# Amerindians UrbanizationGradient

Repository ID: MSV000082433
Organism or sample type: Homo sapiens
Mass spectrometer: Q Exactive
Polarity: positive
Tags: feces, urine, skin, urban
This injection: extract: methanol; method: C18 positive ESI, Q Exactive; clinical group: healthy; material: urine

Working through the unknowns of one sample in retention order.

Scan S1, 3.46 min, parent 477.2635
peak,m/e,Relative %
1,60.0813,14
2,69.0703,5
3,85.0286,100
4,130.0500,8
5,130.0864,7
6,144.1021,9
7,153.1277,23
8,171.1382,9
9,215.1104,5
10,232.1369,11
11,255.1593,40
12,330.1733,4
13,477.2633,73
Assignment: Likely formula C22H40N2O7S ([M+H]+, ion C22H41N2O7S+). (p = 0.84).
Peak assignments: 60.0813: C3H10N+ | 69.0703: C5H9+ | 85.0286: C4H5O2+ | 130.0500: C5H8NO3+ | 130.0864: C6H12NO2+ | 144.1021: C7H14NO2+ | 153.1277: C10H17O+ | 171.1382: C10H19O2+ | 215.1104: C11H19O2S+ | 232.1369: C11H22NO2S+ | 255.1593: C14H23O4+ | 477.2633: C22H41N2O7S+ precursor
Ranked candidates for C22H40N2O7S [M+H]+: 13% CCCCCCCC(CC(=O)OC(CC(=O)[O-])C[N+](C)(C)C)SCC(NC(C)=O)C(=O)O (in silico) | 87% something else

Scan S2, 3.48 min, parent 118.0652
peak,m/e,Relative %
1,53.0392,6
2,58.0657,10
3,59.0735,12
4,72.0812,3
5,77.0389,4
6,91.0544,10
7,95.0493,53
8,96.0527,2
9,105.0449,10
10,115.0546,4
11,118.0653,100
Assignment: Ion formula C8H8N+; adduct and structure open.

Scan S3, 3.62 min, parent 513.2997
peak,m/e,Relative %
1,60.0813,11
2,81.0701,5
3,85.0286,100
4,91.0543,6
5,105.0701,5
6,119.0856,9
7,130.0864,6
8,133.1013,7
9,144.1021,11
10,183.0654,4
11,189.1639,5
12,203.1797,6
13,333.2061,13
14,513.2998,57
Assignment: Small ions: 144.1021 C7H14NO2+, 133.1013 C10H13+, 130.0864 C6H12NO2+, 119.0856 C9H11+, 105.0701 C8H9+, 91.0543 C7H7+, 85.0286 C4H5O2+, 60.0813 C3H10N+. Candidate ion formulas, none certain: C26H45N2O6S+ (score 0.46, explains 100%).

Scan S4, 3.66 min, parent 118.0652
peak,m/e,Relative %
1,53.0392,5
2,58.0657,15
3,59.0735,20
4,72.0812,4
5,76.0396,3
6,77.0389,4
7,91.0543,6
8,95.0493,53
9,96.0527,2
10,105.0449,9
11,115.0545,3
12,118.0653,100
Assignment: Ion formula C8H8N+; adduct and structure open.

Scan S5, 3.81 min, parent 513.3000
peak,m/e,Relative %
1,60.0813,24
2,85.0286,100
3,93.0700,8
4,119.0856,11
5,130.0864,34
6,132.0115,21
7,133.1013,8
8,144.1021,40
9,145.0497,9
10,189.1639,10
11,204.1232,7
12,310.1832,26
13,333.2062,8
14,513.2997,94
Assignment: Small ions: 144.1021 C7H14NO2+, 133.1013 C10H13+, 130.0864 C6H12NO2+, 119.0856 C9H11+, 93.0700 C7H9+, 85.0286 C4H5O2+, 60.0813 C3H10N+. Candidate ion formulas, none certain: C26H45N2O6S+ (score 0.40, explains 100%).

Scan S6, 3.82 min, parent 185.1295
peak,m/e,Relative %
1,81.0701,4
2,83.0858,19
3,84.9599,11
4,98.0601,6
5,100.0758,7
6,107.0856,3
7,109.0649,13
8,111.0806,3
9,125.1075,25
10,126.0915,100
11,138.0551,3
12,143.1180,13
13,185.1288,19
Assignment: Likely formula C9H16N2O2 ([M+H]+, ion C9H17N2O2+). (p = 0.80).
Peak assignments: 81.0701: C6H9+ loss of C3H8N2O2 | 83.0858: C6H11+ loss of C3H6N2O2 | 98.0601: C5H8NO+ loss of C4H9NO | 100.0758: C5H10NO+ loss of C4H7NO | 109.0649: C7H9O+ loss of C2H8N2O | 125.1075: C7H13N2+ loss of C2H4O2 | 126.0915: C7H12NO+ loss of C2H5NO | 143.1180: C7H15N2O+ loss of C2H2O | 185.1288: C9H17N2O2+ precursor
Ranked candidates for C9H16N2O2 [M+H]+: 35% N-[3-(2-oxopyrrolidin-1-yl)propyl]acetamide, CC(=O)NCCCN1CCCC1=O | 65% something else

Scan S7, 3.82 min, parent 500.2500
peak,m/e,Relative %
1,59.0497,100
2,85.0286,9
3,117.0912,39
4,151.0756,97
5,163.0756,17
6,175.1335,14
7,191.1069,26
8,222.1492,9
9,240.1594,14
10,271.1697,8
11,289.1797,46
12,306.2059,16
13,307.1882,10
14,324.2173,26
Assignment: Best ion formula, uncertain: C24H38NO10+. (p = 0.70).
Peak assignments: 59.0497: C3H7O+ | 85.0286: C4H5O2+ | 117.0912: C6H13O2+ | 151.0756: C9H11O2+ | 163.0756: C10H11O2+ | 175.1335: C9H19O3+ | 191.1069: C12H15O2+ | 222.1492: C13H20NO2+ | 240.1594: C13H22NO3+ | 271.1697: C18H23O2+ | 289.1797: C18H25O3+ | 306.2059: C18H28NO3+ loss of C6H10O7 | 324.2173: C18H30NO4+ loss of C6H8O6

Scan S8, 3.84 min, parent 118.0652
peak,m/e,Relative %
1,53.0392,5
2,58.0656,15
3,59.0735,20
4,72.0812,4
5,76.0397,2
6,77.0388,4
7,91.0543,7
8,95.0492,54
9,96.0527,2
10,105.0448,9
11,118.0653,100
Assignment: Ion formula C8H8N+; adduct and structure open.

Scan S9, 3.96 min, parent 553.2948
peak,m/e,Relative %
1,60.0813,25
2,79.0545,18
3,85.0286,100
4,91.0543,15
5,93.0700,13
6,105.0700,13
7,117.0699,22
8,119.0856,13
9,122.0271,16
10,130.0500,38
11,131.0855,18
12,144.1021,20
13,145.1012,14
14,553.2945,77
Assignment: Small ions: 145.1012 C11H13+, 144.1021 C7H14NO2+, 131.0855 C10H11+, 130.0500 C5H8NO3+, 119.0856 C9H11+, 117.0699 C9H9+, 105.0700 C8H9+, 93.0700 C7H9+, 91.0543 C7H7+, 85.0286 C4H5O2+, 79.0545 C6H7+, 60.0813 C3H10N+. Candidate ion formulas, none certain: C28H45N2O7S+ (score 0.41, explains 100%).

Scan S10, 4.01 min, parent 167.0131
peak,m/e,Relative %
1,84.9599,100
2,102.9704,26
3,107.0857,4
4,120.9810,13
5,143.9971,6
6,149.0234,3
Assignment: Likely inorganic or metal-containing ion. (p = 0.80)

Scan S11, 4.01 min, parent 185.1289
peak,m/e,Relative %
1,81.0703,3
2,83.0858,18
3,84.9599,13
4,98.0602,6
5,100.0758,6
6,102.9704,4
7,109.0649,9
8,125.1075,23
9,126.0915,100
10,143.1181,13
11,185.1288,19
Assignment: Likely formula C9H16N2O2 ([M+H]+, ion C9H17N2O2+). (p = 0.80).
Peak assignments: 83.0858: C6H11+ loss of C3H6N2O2 | 98.0602: C5H8NO+ loss of C4H9NO | 100.0758: C5H10NO+ loss of C4H7NO | 109.0649: C7H9O+ loss of C2H8N2O | 125.1075: C7H13N2+ loss of C2H4O2 | 126.0915: C7H12NO+ loss of C2H5NO | 143.1181: C7H15N2O+ loss of C2H2O | 185.1288: C9H17N2O2+ precursor
Ranked candidates for C9H16N2O2 [M+H]+: 35% N-[3-(2-oxopyrrolidin-1-yl)propyl]acetamide, CC(=O)NCCCN1CCCC1=O | 65% something else

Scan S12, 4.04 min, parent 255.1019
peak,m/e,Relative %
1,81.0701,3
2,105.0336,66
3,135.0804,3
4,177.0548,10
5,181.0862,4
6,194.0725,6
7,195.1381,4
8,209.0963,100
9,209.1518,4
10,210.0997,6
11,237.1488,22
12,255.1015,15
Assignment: Likely Ketoprofen, CC(C(=O)O)c1cccc(C(=O)c2ccccc2)c1 (C16H14O3, [M+H]+). Class: Benzene and substituted derivatives. (p = 0.71).
Peak assignments: 105.0336: C7H5O+ benzoyl | 177.0548: C10H9O3+ loss of C6H6 | 209.0963: C15H13O+ loss of CH2O2 | 255.1015: C16H15O3+ precursor
Ranked candidates for C16H14O3 [M+H]+: 71% Ketoprofen, CC(C(=O)O)c1cccc(C(=O)c2ccccc2)c1 | 29% something else

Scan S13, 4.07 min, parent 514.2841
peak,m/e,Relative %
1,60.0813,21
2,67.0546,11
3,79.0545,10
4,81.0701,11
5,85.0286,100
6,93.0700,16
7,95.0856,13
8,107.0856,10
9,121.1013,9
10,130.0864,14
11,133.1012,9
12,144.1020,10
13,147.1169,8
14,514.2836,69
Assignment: Candidate ion formulas, none certain: C26H44NO7S+ (score 0.65, explains 100%); C22H44NO12+ (score 0.10, explains 100%). Under C26H44NO7S+: assigned ions: 147.1169 C11H15+, 144.1020 C7H14NO2+, 133.1012 C10H13+, 130.0864 C6H12NO2+, 121.1013 C9H13+, 107.0856 C8H11+, 95.0856 C7H11+, 93.0700 C7H9+, 85.0286 C4H5O2+, 81.0701 C6H9+, 79.0545 C6H7+, 67.0546 C5H7+, 60.0813 C3H10N+.

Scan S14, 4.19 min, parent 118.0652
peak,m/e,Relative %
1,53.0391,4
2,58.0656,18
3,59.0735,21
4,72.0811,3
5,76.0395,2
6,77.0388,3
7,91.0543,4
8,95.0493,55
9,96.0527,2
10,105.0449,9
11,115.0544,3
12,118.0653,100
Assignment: Ion formula C8H8N+; adduct and structure open.

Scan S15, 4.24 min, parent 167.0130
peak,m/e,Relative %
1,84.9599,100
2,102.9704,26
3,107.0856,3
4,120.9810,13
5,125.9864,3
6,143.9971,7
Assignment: Likely inorganic or metal-containing ion. (p = 0.80)
